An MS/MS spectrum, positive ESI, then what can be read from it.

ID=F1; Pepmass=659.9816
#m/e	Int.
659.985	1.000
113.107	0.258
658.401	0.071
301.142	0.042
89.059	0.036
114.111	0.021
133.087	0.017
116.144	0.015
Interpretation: By mass alone: 116.144 C7H18N+, 113.107 C6H13N2+, 89.059 C4H9O2+. No confident formula. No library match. tR 1.0 min.

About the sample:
Sample origin: Burkholderia
Mass spectrometer: impact
Medium: LB
Strain: Burkholderia dolosa AU1058
Time: 24 h
Extract: ethyl acetate
Project: Burkholderia trimethoprim LB
Accession: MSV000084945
